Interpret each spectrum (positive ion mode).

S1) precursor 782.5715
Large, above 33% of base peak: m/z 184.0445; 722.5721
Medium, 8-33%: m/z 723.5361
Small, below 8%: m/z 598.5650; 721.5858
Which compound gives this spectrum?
Tentative composition C44H81NO8P+. tR 19.0 min.

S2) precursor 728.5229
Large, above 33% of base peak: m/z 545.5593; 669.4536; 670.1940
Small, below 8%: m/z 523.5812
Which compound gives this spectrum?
The ion is C38H76NNaO8P+. This scan alone may not settle the call. Much of the strong signal is not assigned to this ion. tR 18.3 min.

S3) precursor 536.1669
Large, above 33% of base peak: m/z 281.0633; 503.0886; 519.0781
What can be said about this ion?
Reads as siloxane background ion. This scan alone may not settle the call. tR 18.9 min.

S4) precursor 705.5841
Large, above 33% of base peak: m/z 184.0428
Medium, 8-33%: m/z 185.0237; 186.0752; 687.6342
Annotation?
Tentative composition C47H77O4+. This scan alone may not settle the call. Much of the strong signal is not assigned to this ion. tR 18.4 min.

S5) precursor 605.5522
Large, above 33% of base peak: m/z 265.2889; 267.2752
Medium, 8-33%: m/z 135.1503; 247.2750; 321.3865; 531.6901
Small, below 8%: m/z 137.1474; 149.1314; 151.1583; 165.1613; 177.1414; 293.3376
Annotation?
Tentative composition C39H73O4+. tR 19.0 min.

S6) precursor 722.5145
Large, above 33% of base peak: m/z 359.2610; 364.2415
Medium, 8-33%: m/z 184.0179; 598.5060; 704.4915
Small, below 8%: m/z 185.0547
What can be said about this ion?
The ion is C41H73NO7P+. This scan alone may not settle the call. tR 19.1 min.

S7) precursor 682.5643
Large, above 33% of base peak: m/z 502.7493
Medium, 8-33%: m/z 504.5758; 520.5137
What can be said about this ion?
Reads as inorganic or metal-containing ion. This scan alone may not settle the call. tR 19.2 min.

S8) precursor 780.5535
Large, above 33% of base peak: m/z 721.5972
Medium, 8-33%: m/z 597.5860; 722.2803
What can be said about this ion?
The ion is C42H80NNaO8P+. This scan alone may not settle the call. Much of the strong signal is not assigned to this ion. tR 19.1 min.

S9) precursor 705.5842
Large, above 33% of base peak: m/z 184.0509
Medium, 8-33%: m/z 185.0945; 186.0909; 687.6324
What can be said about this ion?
Tentative composition C47H77O4+. This scan alone may not settle the call. tR 18.5 min.

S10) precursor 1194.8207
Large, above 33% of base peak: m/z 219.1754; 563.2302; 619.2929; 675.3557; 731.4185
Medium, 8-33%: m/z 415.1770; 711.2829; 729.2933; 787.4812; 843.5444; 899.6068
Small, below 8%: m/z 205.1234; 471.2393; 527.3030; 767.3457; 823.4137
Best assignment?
Fragments: 731.4185 C44H59O9+, 675.3557 C40H51O9+. Tentative composition C73H112NO12+. tR 18.9 min.

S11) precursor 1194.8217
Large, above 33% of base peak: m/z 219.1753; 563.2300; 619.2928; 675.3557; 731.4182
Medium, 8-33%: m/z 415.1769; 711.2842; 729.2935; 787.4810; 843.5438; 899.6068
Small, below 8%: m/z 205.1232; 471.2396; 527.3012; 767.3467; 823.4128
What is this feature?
Tentative composition C73H112NO12+. tR 19.0 min.

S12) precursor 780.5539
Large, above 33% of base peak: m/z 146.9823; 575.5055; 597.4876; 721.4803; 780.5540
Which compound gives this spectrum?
C42H80NNaO8P+; most likely C42H80NO8P as [M+Na]+. No structure assigned. Likely class: Glycerophospholipids. tR 18.8 min.

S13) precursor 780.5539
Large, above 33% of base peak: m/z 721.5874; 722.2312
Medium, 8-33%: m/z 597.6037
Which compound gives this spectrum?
The ion is C42H80NNaO8P+. This scan alone may not settle the call. tR 18.8 min.

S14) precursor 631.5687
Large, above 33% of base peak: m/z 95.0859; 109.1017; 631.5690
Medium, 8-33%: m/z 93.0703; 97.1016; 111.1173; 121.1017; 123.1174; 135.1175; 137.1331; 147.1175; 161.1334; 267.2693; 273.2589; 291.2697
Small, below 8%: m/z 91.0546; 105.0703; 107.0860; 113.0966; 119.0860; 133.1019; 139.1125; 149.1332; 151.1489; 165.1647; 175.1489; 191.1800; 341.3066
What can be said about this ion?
Fragment formulas: 109.1017 C8H13+, 95.0859 C7H11+. C41H75O4+; most likely C41H76O5 as [M+H-H2O]+. No structure assigned. tR 19.4 min.

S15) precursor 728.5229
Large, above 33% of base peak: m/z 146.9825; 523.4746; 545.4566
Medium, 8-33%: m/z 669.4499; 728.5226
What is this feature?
C38H76NNaO8P+; most likely C38H76NO8P as [M+Na]+. No structure assigned. tR 18.3 min.

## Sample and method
Sample origin: Homo sapiens
Instrument: LTQ Orbitrap Velos
Time: 48 h
Strain: HEK293T
Treatment: viral protein orf9c plasmid
Material: cells
Dataset: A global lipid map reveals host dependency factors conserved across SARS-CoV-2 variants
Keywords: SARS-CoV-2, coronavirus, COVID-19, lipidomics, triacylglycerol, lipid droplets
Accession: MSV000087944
